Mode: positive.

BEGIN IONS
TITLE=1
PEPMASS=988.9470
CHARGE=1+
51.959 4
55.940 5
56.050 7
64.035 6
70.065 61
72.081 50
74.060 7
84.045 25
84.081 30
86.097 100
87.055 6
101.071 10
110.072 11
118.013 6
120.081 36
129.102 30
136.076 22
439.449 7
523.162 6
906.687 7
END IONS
Small ions: 136.076 C8H10NO+, 120.081 C8H10N+, 101.071 C4H9N2O+, 87.055 C3H7N2O+, 86.097 C5H12N+, 84.081 C5H10N+, 84.045 C4H6NO+, 74.060 C3H8NO+, 72.081 C4H10N+, 70.065 C4H8N+, 56.050 C3H6N+. Commonly read as 136.076 (tyrosine immonium), 120.081 (phenylalanine immonium), 86.097 (leucine or isoleucine immonium), though other structures fit. Eluted at 343 s.

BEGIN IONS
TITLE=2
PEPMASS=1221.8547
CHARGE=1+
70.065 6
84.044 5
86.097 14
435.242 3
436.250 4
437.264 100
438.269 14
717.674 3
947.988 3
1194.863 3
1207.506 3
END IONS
Small ions: 86.097 C5H12N+, 70.065 C4H8N+. Eluted at 344 s.

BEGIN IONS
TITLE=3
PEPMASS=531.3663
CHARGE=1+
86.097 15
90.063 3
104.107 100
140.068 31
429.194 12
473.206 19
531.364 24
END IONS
Small ions: 104.107 C5H14NO+, 86.097 C5H12N+. Commonly read as 104.107 (choline), 86.097 (leucine or isoleucine immonium), though other structures fit. Eluted at 347 s.

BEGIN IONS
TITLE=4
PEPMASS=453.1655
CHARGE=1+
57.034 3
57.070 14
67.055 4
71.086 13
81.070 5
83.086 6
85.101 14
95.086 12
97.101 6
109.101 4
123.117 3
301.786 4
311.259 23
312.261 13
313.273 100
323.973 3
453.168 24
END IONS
Small ions: 97.101 C7H13+, 95.086 C7H11+, 85.101 C6H13+, 83.086 C6H11+, 71.086 C5H11+, 57.070 C4H9+. Eluted at 362 s.

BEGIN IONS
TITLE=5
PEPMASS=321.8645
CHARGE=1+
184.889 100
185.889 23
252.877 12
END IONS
Likely inorganic or metal-containing ion. Eluted at 523 s.

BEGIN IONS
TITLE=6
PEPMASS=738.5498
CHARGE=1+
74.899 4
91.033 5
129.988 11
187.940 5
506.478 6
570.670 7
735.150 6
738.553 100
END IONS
Ion formula C40H77NNaO9+; adduct and structure open. Another ion of the same compound would help confirm this. Eluted at 568 s.
